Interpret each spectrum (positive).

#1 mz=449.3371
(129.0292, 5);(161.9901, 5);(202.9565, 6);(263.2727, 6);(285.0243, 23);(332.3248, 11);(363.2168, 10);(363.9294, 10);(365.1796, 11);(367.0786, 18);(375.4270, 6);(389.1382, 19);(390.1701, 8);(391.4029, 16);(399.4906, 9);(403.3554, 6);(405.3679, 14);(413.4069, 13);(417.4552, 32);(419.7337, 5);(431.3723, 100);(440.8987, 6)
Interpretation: Ion formula probably C26H45N2O4+. This scan alone may not settle the call. Some main peaks are unassigned, so the spectrum may be mixed. Elutes at 13.8 min.

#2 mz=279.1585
(127.9986, 2);(139.8407, 2);(143.8593, 2);(149.0233, 100) C8H5O3+;(163.1874, 1);(220.9724, 3);(262.1803, 5)
Interpretation: Ion C16H23O4+, likely [M+H]+ of C16H22O4; structure open. Class: Benzene and substituted derivatives. Estimated probability 0.98. Elutes at 15.5 min.
Candidates for C16H22O4 [M+H]+, with the chance of each: Dibutyl phthalate, CCCCOC(=O)c1ccccc1C(=O)OCCCC: 30% | Diisobutyl phthalate, CC(C)COC(=O)c1ccccc1C(=O)OCC(C)C: 11% | MEHP, CCCCC(CC)COC(=O)c1ccccc1C(=O)O: 7% | Octyl hydrogen phthalate, CCCCCCCCOC(=O)c1ccccc1C(=O)O: 5% | something else: 47%

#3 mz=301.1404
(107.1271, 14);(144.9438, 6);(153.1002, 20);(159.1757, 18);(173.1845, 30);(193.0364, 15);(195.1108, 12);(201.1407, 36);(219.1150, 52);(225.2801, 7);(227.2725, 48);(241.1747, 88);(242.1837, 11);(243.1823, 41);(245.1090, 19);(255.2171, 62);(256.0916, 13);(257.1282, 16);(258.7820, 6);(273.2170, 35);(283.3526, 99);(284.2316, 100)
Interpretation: Ion formula probably C16H22NaO4+. This scan alone may not settle the call. Some main peaks are unassigned, so the spectrum may be mixed. Elutes at 13.8 min.

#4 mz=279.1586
(103.8929, 2);(149.0232, 100) C8H5O3+;(150.0510, 2);(231.0573, 2);(254.9393, 2);(262.1811, 5)
Interpretation: Ion C16H23O4+, likely [M+H]+ of C16H22O4; structure open. Estimated probability 0.86. Elutes at 14.2 min.
Candidates for C16H22O4 [M+H]+, with the chance of each: Dibutyl phthalate, CCCCOC(=O)c1ccccc1C(=O)OCCCC: 29% | Diisobutyl phthalate, CC(C)COC(=O)c1ccccc1C(=O)OCC(C)C: 8% | Octyl hydrogen phthalate, CCCCCCCCOC(=O)c1ccccc1C(=O)O: 7% | 2-Methyl butyl propyl phthalate, CCCOC(=O)c1ccccc1C(=O)OCC(C)CC: 3% | something else: 53%

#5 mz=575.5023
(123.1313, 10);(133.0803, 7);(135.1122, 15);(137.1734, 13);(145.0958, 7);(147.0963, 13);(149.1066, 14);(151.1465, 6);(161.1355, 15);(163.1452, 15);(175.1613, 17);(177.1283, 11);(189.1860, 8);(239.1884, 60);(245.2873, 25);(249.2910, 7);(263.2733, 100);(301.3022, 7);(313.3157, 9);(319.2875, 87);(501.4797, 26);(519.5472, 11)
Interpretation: Ion formula probably C37H67O4+. Some main peaks are unassigned, so the spectrum may be mixed. Elutes at 15.4 min.

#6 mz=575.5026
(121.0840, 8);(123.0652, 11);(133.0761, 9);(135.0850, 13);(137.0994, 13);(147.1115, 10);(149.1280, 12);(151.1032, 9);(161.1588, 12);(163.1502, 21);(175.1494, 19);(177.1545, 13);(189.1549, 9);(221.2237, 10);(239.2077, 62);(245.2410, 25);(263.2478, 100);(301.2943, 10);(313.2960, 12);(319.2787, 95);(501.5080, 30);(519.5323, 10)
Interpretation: Ion formula C37H67O4+; adduct and structure open. This scan alone may not settle the call. Some main peaks are unassigned, so the spectrum may be mixed. Elutes at 15.3 min.

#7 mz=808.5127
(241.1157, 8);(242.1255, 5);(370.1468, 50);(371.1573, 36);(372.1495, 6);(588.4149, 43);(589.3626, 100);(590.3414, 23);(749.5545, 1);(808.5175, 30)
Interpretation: Ion formula probably C48H69N3NaO6+. What was isolated is the M+2 isotope of that ion. Estimated probability 0.69. Elutes at 14.5 min.

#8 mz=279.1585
(145.0282, 1);(149.0232, 100) C8H5O3+;(165.7910, 2);(262.1817, 3)
Interpretation: Ion C16H23O4+, likely [M+H]+ of C16H22O4; structure open. Estimated probability 0.77. Elutes at 15.3 min.
Candidates for C16H22O4 [M+H]+, with the chance of each: Dibutyl phthalate, CCCCOC(=O)c1ccccc1C(=O)OCCCC: 27% | Diisobutyl phthalate, CC(C)COC(=O)c1ccccc1C(=O)OCC(C)C: 6% | Octyl hydrogen phthalate, CCCCCCCCOC(=O)c1ccccc1C(=O)O: 5% | something else: 62%

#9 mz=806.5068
(184.0430, 3);(241.1016, 9) C19H13+;(242.0644, 1);(282.9753, 1);(370.0979, 58);(371.1060, 7) C27H15O2+;(381.9114, 2);(588.3154, 100) C33H45N2NaO6+•;(589.3237, 24) C33H46N2NaO6+;(721.3966, 7);(724.4678, 13);(725.1199, 2);(746.4056, 2);(747.4731, 4);(748.3577, 2);(788.6247, 3);(789.6047, 2)
Interpretation: Ion C48H69N3NaO6+, likely [M+Na]+ of C48H69N3O6; structure open. This scan alone may not settle the call. Estimated probability 0.75. Elutes at 14.6 min.
Candidates for C48H69N3O6 [M+Na]+, with the chance of each: Irganox 3114, CC(C)(C)c1cc(Cn2c(=O)n(Cc3cc(C(C)(C)C)c(O)c(C(C)(C)C)c3)c(=O)n(Cc3cc(C(C)(C)C)c(O)c(C(C)(C)C)c3)c2=O)cc(C(C)(C)C)c1O: 30% | something else: 70%

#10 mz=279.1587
(100.0773, 2);(106.8688, 1);(149.0232, 100) C8H5O3+;(169.8075, 2);(262.1812, 2)
Interpretation: Ion C16H23O4+, likely [M+H]+ of C16H22O4; structure open. Estimated probability 0.77. Elutes at 13.8 min.
Candidates for C16H22O4 [M+H]+, with the chance of each: Dibutyl phthalate, CCCCOC(=O)c1ccccc1C(=O)OCCCC: 27% | Diisobutyl phthalate, CC(C)COC(=O)c1ccccc1C(=O)OCC(C)C: 8% | Octyl hydrogen phthalate, CCCCCCCCOC(=O)c1ccccc1C(=O)O: 7% | something else: 58%

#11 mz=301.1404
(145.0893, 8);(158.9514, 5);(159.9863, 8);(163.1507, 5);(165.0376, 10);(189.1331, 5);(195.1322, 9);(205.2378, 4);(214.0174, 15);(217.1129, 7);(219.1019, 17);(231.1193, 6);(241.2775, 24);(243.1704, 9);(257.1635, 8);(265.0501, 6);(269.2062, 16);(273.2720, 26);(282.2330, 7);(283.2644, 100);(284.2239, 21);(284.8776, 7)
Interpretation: Ion formula C16H22NaO4+; adduct and structure open. Another ion of the same compound would help confirm this. Some main peaks are unassigned, so the spectrum may be mixed. Elutes at 14.3 min.

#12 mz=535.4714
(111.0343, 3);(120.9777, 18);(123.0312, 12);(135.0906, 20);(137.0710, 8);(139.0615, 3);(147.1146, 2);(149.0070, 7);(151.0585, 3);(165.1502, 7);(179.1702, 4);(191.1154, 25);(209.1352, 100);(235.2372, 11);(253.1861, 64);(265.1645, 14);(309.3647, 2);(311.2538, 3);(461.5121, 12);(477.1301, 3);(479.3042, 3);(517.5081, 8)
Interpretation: Ion formula C34H63O4+; adduct and structure open. This scan alone may not settle the call. Some main peaks are unassigned, so the spectrum may be mixed. Elutes at 13.9 min.

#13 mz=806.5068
(146.9814, 1);(152.0066, 5) C3H3N3NaO3+;(184.0733, 4) C10H11NNaO+;(219.1745, 4) C15H23O+;(241.1564, 4) C15H22NaO+;(283.0186, 1);(370.1737, 21) C18H25N3NaO4+;(541.4223, 1);(588.3400, 15) C33H47N3NaO5+;(662.4496, 1);(806.5071, 100) precursor
Interpretation: Tentatively CC(C)Cc1cc(Cn2c(=O)n(Cc3cc(CC(C)C)c(O)c(C(C)(C)C)c3)c(=O)n(Cc3cc(CC(C)C)c(O)c(C(C)(C)C)c3)c2=O)cc(C(C)(C)C)c1O or a related isomer (C48H69N3O6, [M+Na]+). Class: Benzene and substituted derivatives. Estimated probability 0.51. Elutes at 14.5 min.
Candidates for C48H69N3O6 [M+Na]+, with the chance of each: Irganox 3114, CC(C)(C)c1cc(Cn2c(=O)n(Cc3cc(C(C)(C)C)c(O)c(C(C)(C)C)c3)c(=O)n(Cc3cc(C(C)(C)C)c(O)c(C(C)(C)C)c3)c2=O)cc(C(C)(C)C)c1O: 30% | CC(C)Cc1cc(Cn2c(=O)n(Cc3cc(CC(C)C)c(O)c(C(C)(C)C)c3)c(=O)n(Cc3cc(CC(C)C)c(O)c(C(C)(C)C)c3)c2=O)cc(C(C)(C)C)c1O: 3% | something else: 67%

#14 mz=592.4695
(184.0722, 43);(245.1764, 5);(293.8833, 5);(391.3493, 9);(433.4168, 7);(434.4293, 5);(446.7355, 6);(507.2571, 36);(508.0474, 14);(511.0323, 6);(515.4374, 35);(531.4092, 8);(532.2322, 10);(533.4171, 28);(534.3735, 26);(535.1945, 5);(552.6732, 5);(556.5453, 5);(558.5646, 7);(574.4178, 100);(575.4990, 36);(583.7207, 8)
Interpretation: Ion formula C32H67NO6P+; adduct and structure open. This scan alone may not settle the call. Some main peaks are unassigned, so the spectrum may be mixed. Elutes at 14.7 min.

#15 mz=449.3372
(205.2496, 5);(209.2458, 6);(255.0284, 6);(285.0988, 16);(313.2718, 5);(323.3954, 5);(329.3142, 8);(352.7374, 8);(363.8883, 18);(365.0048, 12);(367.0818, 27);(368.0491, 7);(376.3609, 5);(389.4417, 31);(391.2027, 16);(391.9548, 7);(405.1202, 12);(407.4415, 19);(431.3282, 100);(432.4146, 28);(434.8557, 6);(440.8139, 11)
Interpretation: Ion formula probably C26H45N2O4+. This scan alone may not settle the call. Some main peaks are unassigned, so the spectrum may be mixed. Elutes at 13.6 min.

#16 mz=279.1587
(108.8649, 2);(129.8510, 2);(149.0233, 100) C8H5O3+;(198.0810, 2)
Interpretation: Ion C16H23O4+, likely [M+H]+ of C16H22O4; structure open. Class: Benzene and substituted derivatives. Estimated probability 0.77. Elutes at 14.5 min.
Candidates for C16H22O4 [M+H]+, with the chance of each: Dibutyl phthalate, CCCCOC(=O)c1ccccc1C(=O)OCCCC: 27% | Diisobutyl phthalate, CC(C)COC(=O)c1ccccc1C(=O)OCC(C)C: 8% | Octyl hydrogen phthalate, CCCCCCCCOC(=O)c1ccccc1C(=O)O: 7% | something else: 58%

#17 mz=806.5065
(152.0067, 5) C3H3N3NaO3+;(219.1744, 4) C15H23O+;(241.1563, 4) C15H22NaO+;(370.1739, 21) C18H25N3NaO4+;(588.3405, 15);(806.5076, 100) precursor
Interpretation: Tentatively CC(C)Cc1cc(Cn2c(=O)n(Cc3cc(CC(C)C)c(O)c(C(C)(C)C)c3)c(=O)n(Cc3cc(CC(C)C)c(O)c(C(C)(C)C)c3)c2=O)cc(C(C)(C)C)c1O or a related isomer (C48H69N3O6, [M+Na]+). Estimated probability 0.51. Elutes at 14.4 min.
Candidates for C48H69N3O6 [M+Na]+, with the chance of each: Irganox 3114, CC(C)(C)c1cc(Cn2c(=O)n(Cc3cc(C(C)(C)C)c(O)c(C(C)(C)C)c3)c(=O)n(Cc3cc(C(C)(C)C)c(O)c(C(C)(C)C)c3)c2=O)cc(C(C)(C)C)c1O: 30% | CC(C)Cc1cc(Cn2c(=O)n(Cc3cc(CC(C)C)c(O)c(C(C)(C)C)c3)c(=O)n(Cc3cc(CC(C)C)c(O)c(C(C)(C)C)c3)c2=O)cc(C(C)(C)C)c1O: 3% | something else: 67%

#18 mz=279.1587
(124.0746, 2);(130.8249, 2);(147.1519, 2);(149.0233, 100) C8H5O3+;(161.9679, 2);(220.9675, 2)
Interpretation: Ion C16H23O4+, likely [M+H]+ of C16H22O4; structure open. Estimated probability 0.88. Elutes at 13.7 min.
Candidates for C16H22O4 [M+H]+, with the chance of each: Dibutyl phthalate, CCCCOC(=O)c1ccccc1C(=O)OCCCC: 29% | Diisobutyl phthalate, CC(C)COC(=O)c1ccccc1C(=O)OCC(C)C: 9% | Octyl hydrogen phthalate, CCCCCCCCOC(=O)c1ccccc1C(=O)O: 6% | something else: 56%

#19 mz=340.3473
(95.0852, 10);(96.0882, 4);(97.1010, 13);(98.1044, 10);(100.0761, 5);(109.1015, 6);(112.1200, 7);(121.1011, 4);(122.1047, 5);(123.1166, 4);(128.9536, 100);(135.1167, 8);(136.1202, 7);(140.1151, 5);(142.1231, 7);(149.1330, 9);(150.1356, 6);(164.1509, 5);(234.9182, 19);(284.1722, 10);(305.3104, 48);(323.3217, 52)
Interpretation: Ion formula probably C22H44NO+. What was isolated is the M+2 isotope of that ion. Elutes at 14.1 min.

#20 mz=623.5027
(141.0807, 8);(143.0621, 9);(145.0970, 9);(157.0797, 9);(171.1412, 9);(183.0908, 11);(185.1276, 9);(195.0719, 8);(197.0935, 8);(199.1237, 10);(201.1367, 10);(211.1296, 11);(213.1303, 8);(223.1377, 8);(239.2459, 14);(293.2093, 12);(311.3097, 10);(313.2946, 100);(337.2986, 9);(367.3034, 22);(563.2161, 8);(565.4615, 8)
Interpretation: Ion formula C41H67O4+; adduct and structure open. This scan alone may not settle the call. Some main peaks are unassigned, so the spectrum may be mixed. Elutes at 14.7 min.

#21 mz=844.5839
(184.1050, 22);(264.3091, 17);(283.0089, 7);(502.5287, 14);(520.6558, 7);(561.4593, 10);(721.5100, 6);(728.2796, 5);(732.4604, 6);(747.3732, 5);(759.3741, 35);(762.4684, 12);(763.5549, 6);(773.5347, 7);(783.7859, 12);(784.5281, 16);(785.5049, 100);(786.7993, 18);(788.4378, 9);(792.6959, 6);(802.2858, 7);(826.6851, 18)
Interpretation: Ion formula probably C49H83NO8P+. This scan alone may not settle the call. Elutes at 14.4 min.

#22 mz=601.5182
(93.0696, 11) C7H9+;(95.0852, 44) C7H11+;(97.1009, 14) C7H13+;(107.0854, 12) C8H11+;(109.1010, 31) C8H13+;(111.1167, 6) C8H15+;(121.1011, 22) C9H13+;(123.1167, 18) C9H15+;(133.1012, 7) C10H13+;(135.1168, 20) C10H15+;(137.1324, 9) C10H17+;(147.1168, 5) C11H15+;(149.1325, 13) C11H17+;(151.1481, 6) C11H19+;(161.1325, 6) C12H17+;(163.1481, 9) C12H19+;(175.1481, 6) C13H19+;(245.2262, 5) C18H29+;(247.2418, 9) C18H31+;(263.2368, 16) C18H31O+;(265.2527, 20) C18H33O+;(601.5184, 100) precursor
Interpretation: Ion formula probably C39H69O4+. Estimated probability 0.85. Elutes at 15.5 min.

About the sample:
MS platform: LTQ Velos ETD
Method: LC-MS/MS lipidomics positive mode
Run type: pooled QC
Dataset: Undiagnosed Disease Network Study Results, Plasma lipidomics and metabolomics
